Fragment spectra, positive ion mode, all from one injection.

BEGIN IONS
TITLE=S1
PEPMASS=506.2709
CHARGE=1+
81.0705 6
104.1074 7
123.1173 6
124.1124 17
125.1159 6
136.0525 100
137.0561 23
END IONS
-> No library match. No formula scored well. Small ions: 124.1124 C8H14N+, 123.1173 C9H15+, 104.1074 C5H14NO+, 81.0705 C6H9+. RT = 804 s

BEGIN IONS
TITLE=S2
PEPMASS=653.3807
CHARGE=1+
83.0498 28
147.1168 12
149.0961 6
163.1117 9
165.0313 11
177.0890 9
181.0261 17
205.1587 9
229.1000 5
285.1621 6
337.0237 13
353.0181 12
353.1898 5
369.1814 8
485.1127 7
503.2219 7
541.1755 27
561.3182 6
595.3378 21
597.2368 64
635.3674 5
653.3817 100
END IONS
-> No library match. No formula scored well. Small ions: 163.1117 C11H15O+, 149.0961 C10H13O+, 147.1168 C11H15+, 83.0498 C5H7O+. RT = 805 s

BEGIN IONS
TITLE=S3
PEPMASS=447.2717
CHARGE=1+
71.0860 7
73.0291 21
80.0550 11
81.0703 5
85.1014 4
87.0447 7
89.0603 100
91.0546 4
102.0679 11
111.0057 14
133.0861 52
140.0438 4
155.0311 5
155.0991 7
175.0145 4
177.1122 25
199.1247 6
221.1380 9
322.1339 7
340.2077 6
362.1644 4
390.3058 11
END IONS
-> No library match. Ranked ion formulas (unconfirmed): C24H40NaO6+ 0.09. Small ions: 133.0861 C6H13O3+, 89.0603 C4H9O2+, 87.0447 C4H7O2+, 71.0860 C5H11+. Commonly read as 133.0861 (polyethylene glycol unit), 89.0603 (polyethylene glycol unit), though other structures fit. RT = 806 s

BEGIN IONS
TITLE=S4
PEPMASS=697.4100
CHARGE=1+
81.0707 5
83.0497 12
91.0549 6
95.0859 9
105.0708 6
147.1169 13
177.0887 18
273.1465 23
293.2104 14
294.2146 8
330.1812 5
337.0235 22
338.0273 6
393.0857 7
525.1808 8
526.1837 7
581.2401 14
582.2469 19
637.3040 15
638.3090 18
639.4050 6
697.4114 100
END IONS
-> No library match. No formula scored well. Small ions: 147.1169 C11H15+, 95.0859 C7H11+, 91.0549 C7H7+, 83.0497 C5H7O+. Commonly read as 91.0549 (benzyl or tropylium), though other structures fit. RT = 811 s

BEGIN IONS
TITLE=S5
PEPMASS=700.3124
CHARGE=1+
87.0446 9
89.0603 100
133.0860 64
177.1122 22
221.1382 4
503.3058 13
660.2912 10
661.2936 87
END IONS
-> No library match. No formula scored well. Small ions: 133.0860 C6H13O3+, 89.0603 C4H9O2+, 87.0446 C4H7O2+. Commonly read as 133.0860 (polyethylene glycol unit), 89.0603 (polyethylene glycol unit), though other structures fit. RT = 814 s

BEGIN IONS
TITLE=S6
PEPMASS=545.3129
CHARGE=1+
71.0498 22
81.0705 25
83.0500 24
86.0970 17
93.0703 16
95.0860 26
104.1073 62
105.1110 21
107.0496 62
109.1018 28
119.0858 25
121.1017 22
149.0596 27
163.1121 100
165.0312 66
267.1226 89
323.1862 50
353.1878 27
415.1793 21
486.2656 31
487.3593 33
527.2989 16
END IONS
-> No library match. No formula scored well. Small ions: 163.1121 C11H15O+, 121.1017 C9H13+, 119.0858 C9H11+, 109.1018 C8H13+, 107.0496 C7H7O+, 104.1073 C5H14NO+, 95.0860 C7H11+, 93.0703 C7H9+, 86.0970 C5H12N+, 81.0705 C6H9+. Commonly read as 104.1073 (choline), 86.0970 (leucine or isoleucine immonium), though other structures fit. RT = 814 s

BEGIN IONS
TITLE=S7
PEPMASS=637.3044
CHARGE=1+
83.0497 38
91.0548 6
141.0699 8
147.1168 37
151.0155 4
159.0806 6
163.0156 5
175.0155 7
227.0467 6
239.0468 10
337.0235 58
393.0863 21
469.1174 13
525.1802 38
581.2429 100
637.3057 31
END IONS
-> Ion formula probably C33H51O8P2+. RT = 815 s.
Peaks:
  m/z 637.3057 C33H51O8P2+ (precursor)
  m/z 581.2429 C29H43O8P2+
  m/z 525.1802 C25H35O8P2+
  m/z 469.1174 C21H27O8P2+
  m/z 393.0863 C15H23O8P2+
  m/z 337.0235 C11H15O8P2+
  m/z 239.0468 C11H12O4P+
  m/z 227.0467 C10H12O4P+
  m/z 175.0155 C6H8O4P+
  m/z 163.0156 C5H8O4P+
  m/z 159.0806 C11H11O+
  m/z 151.0155 C4H8O4P+
  m/z 147.1168 C11H15+
  m/z 141.0699 C11H9+
  m/z 91.0548 C7H7+
  m/z 83.0497 C5H7O+
Chance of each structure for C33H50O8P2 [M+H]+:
  CC(C)(C)c1ccc(OP2(=O)OCC3(CO2)COP(=O)(Oc2ccc(C(C)(C)C)cc2C(C)(C)C)OC3)c(C(C)(C)C)c1 0.49
  other 0.51

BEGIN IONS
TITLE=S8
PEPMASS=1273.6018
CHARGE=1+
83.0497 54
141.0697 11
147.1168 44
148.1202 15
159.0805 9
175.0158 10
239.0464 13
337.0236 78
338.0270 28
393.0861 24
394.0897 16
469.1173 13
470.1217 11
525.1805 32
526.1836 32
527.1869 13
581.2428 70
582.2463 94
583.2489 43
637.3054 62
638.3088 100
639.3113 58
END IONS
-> The ion at 637.3054 would be the monomer if this is a proton-bound dimer. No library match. No formula scored well. Small ions: 159.0805 C11H11O+, 147.1168 C11H15+, 141.0697 C11H9+, 83.0497 C5H7O+. RT = 815 s

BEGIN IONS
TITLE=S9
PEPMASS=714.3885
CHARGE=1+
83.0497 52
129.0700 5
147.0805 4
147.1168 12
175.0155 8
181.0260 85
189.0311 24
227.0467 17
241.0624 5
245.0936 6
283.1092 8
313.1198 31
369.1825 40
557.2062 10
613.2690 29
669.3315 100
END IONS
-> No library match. No formula scored well. Neutral losses: C2H7N to 669.3315. Small ions: 147.1168 C11H15+, 83.0497 C5H7O+. RT = 815 s

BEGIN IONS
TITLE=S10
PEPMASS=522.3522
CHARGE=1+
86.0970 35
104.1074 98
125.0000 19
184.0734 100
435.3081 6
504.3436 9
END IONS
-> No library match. No formula scored well. Small ions: 104.1074 C5H14NO+, 86.0970 C5H12N+. Commonly read as 104.1074 (choline), though other structures fit. RT = 816 s

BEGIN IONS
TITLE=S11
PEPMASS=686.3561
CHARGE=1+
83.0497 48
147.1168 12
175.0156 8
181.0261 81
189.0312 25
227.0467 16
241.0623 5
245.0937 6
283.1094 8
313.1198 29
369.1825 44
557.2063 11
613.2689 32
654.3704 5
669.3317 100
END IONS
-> Likely formula C34H54O9P2 ([M+NH4]+, ion C34H58NO9P2+). RT = 817 s.
Peaks:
  m/z 669.3317 C34H55O9P2+
  m/z 613.2689 C30H47O9P2+
  m/z 557.2063 C26H39O9P2+
  m/z 369.1825 C19H30O5P+
  m/z 313.1198 C15H22O5P+
  m/z 283.1094 C14H20O4P+
  m/z 245.0937 C11H18O4P+
  m/z 241.0623 C11H14O4P+
  m/z 227.0467 C10H12O4P+
  m/z 189.0312 C7H10O4P+
  m/z 181.0261 C5H10O5P+
  m/z 175.0156 C6H8O4P+
  m/z 147.1168 C11H15+
  m/z 83.0497 C5H7O+

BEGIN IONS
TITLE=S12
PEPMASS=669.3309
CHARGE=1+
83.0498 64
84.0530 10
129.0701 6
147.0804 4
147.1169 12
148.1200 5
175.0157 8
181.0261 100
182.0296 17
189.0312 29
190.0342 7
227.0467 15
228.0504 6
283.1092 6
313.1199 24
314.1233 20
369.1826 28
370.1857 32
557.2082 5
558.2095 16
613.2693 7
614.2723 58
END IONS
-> Ion formula probably C34H55O9P2+. This ion alone may not settle the call. RT = 817 s.
Peaks:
  m/z 613.2693 C30H47O9P2+
  m/z 557.2082 C26H39O9P2+
  m/z 369.1826 C19H30O5P+
  m/z 313.1199 C15H22O5P+
  m/z 283.1092 C14H20O4P+
  m/z 227.0467 C10H12O4P+
  m/z 189.0312 C7H10O4P+
  m/z 181.0261 C5H10O5P+
  m/z 175.0157 C6H8O4P+
  m/z 147.1169 C11H15+
  m/z 147.0804 C10H11O+
  m/z 129.0701 C10H9+
  m/z 83.0498 C5H7O+

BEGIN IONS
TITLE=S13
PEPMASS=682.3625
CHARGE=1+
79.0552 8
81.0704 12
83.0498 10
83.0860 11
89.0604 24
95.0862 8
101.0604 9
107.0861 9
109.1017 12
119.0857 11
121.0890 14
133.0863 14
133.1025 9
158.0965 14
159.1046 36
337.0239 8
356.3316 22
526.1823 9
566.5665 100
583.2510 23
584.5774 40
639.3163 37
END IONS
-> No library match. No formula scored well. Small ions: 158.0965 C11H12N+, 133.0863 C6H13O3+, 119.0857 C9H11+, 109.1017 C8H13+, 107.0861 C8H11+, 101.0604 C5H9O2+, 95.0862 C7H11+, 83.0860 C6H11+, 83.0498 C5H7O+, 81.0704 C6H9+. RT = 818 s

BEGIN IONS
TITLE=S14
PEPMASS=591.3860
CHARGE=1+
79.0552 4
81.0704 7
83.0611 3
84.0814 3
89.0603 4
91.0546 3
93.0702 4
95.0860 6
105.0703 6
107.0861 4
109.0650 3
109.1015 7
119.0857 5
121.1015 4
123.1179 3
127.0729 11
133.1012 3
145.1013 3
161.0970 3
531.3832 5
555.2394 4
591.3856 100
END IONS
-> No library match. No formula scored well. Small ions: 145.1013 C11H13+, 133.1012 C10H13+, 121.1015 C9H13+, 119.0857 C9H11+, 109.1015 C8H13+, 109.0650 C7H9O+, 107.0861 C8H11+, 105.0703 C8H9+, 95.0860 C7H11+, 93.0702 C7H9+, 91.0546 C7H7+, 89.0603 C4H9O2+, 84.0814 C5H10N+, 81.0704 C6H9+. Commonly read as 91.0546 (benzyl or tropylium), 89.0603 (polyethylene glycol unit), 84.0814 (lysine or pipecolate immonium), though other structures fit. RT = 818 s

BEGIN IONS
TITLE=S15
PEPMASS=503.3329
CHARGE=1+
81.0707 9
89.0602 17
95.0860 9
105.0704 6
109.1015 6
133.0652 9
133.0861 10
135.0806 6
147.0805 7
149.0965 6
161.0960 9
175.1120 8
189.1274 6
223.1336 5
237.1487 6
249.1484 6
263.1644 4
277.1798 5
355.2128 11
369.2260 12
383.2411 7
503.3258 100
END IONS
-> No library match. No formula scored well. Small ions: 161.0960 C11H13O+, 149.0965 C10H13O+, 135.0806 C9H11O+, 133.0861 C6H13O3+, 109.1015 C8H13+, 105.0704 C8H9+, 95.0860 C7H11+, 89.0602 C4H9O2+. Commonly read as 133.0861 (polyethylene glycol unit), 89.0602 (polyethylene glycol unit), though other structures fit. RT = 820 s

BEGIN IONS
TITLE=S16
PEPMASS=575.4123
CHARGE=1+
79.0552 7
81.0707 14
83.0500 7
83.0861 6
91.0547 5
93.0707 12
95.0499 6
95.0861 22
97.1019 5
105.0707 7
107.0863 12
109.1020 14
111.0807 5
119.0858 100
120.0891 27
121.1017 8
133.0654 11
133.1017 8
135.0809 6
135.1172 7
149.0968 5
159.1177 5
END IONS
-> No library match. No formula scored well. Small ions: 135.1172 C10H15+, 135.0809 C9H11O+, 133.1017 C10H13+, 121.1017 C9H13+, 119.0858 C9H11+, 107.0863 C8H11+, 95.0861 C7H11+, 83.0861 C6H11+. RT = 821 s

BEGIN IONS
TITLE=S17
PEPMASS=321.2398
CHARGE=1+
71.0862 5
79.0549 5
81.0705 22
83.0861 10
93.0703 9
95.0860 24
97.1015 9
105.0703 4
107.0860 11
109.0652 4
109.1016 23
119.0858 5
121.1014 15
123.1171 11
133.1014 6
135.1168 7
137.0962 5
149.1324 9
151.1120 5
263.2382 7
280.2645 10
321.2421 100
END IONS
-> Ion formula probably C18H34NaO3+. RT = 822 s.
Peaks:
  m/z 321.2421 C18H34NaO3+ (precursor)
  m/z 263.2382 C18H31O+
  m/z 151.1120 C10H15O+
  m/z 149.1324 C11H17+
  m/z 137.0962 C9H13O+
  m/z 135.1168 C10H15+
  m/z 133.1014 C10H13+
  m/z 123.1171 C9H15+
  m/z 121.1014 C9H13+
  m/z 119.0858 C9H11+
  m/z 109.1016 C8H13+
  m/z 109.0652 C7H9O+
  m/z 107.0860 C8H11+
  m/z 105.0703 C8H9+
  m/z 97.1015 C7H13+
  m/z 95.0860 C7H11+
  m/z 93.0703 C7H9+
  m/z 83.0861 C6H11+
  m/z 81.0705 C6H9+
  m/z 79.0549 C6H7+
  m/z 71.0862 C5H11+

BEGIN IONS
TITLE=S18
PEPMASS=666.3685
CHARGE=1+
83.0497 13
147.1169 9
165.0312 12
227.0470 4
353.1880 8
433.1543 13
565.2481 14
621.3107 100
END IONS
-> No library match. Ranked ion formulas (unconfirmed): C35H58NO7P2+ 0.34. Neutral losses: C2H7N to 621.3107. Small ions: 147.1169 C11H15+, 83.0497 C5H7O+. RT = 824 s

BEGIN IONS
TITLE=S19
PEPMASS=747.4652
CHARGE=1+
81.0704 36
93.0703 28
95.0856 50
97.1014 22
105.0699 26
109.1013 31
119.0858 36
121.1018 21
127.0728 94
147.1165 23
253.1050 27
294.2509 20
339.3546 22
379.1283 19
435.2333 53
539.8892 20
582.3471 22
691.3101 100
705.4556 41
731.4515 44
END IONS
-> Ion formula C40H68NaO11+; adduct and structure open. This ion alone may not settle the call. RT = 826 s.
Peaks:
  m/z 705.4556 C38H66NaO10+
  m/z 253.1050 C11H18NaO5+
  m/z 147.1165 C11H15+
  m/z 127.0728 C5H12NaO2+
  m/z 121.1018 C9H13+
  m/z 119.0858 C9H11+
  m/z 109.1013 C8H13+
  m/z 105.0699 C8H9+
  m/z 97.1014 C7H13+
  m/z 95.0856 C7H11+
  m/z 93.0703 C7H9+
  m/z 81.0704 C6H9+

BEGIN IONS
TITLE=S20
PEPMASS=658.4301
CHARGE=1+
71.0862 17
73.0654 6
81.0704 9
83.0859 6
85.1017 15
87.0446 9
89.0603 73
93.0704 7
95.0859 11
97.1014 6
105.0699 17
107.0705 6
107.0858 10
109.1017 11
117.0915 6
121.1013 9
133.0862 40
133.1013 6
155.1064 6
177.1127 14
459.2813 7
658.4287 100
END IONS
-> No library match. Ranked ion formulas (unconfirmed): C38H60NO8+ 0.16. Small ions: 133.1013 C10H13+, 133.0862 C6H13O3+, 121.1013 C9H13+, 117.0915 C6H13O2+, 109.1017 C8H13+, 107.0858 C8H11+, 107.0705 C4H11O3+, 105.0699 C8H9+, 97.1014 C7H13+, 95.0859 C7H11+, 93.0704 C7H9+, 89.0603 C4H9O2+, 87.0446 C4H7O2+, 85.1017 C6H13+, 83.0859 C6H11+, 81.0704 C6H9+, 73.0654 C4H9O+, 71.0862 C5H11+. Commonly read as 133.0862 (polyethylene glycol unit), 89.0603 (polyethylene glycol unit), though other structures fit. RT = 828 s

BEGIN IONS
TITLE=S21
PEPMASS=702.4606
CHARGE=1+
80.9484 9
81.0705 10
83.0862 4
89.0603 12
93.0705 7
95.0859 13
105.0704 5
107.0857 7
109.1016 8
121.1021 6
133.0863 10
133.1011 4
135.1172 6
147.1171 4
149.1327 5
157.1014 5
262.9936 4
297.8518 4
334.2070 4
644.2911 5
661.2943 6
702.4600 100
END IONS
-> Ion formula probably C42H66NNaO4P+. This ion alone may not settle the call. RT = 829 s.
Peaks:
  m/z 702.4600 C42H66NNaO4P+ (precursor)
  m/z 157.1014 C12H13+
  m/z 149.1327 C11H17+
  m/z 147.1171 C11H15+
  m/z 135.1172 C10H15+
  m/z 133.1011 C10H13+
  m/z 121.1021 C9H13+
  m/z 109.1016 C8H13+
  m/z 107.0857 C8H11+
  m/z 105.0704 C8H9+
  m/z 95.0859 C7H11+
  m/z 93.0705 C7H9+
  m/z 83.0862 C6H11+
  m/z 81.0705 C6H9+

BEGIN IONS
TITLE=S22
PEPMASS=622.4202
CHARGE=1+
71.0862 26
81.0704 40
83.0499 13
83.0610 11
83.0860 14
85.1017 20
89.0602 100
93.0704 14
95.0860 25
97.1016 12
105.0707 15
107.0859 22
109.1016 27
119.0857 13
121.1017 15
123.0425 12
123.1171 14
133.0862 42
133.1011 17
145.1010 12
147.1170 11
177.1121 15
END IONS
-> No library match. No formula scored well. Small ions: 147.1170 C11H15+, 145.1010 C11H13+, 133.1011 C10H13+, 133.0862 C6H13O3+, 123.1171 C9H15+, 121.1017 C9H13+, 119.0857 C9H11+, 109.1016 C8H13+, 107.0859 C8H11+, 97.1016 C7H13+, 95.0860 C7H11+, 93.0704 C7H9+, 89.0602 C4H9O2+, 85.1017 C6H13+, 83.0860 C6H11+, 83.0610 C4H7N2+, 81.0704 C6H9+, 71.0862 C5H11+. Commonly read as 133.0862 (polyethylene glycol unit), 89.0602 (polyethylene glycol unit), though other structures fit. RT = 832 s

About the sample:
Species named by the depositors: Streptomyces
MS platform: Q Exactive
Study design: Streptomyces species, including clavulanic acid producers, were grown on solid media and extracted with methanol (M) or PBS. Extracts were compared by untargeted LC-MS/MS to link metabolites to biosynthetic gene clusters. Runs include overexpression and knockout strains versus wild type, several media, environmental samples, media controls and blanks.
Extract: methanol
Project: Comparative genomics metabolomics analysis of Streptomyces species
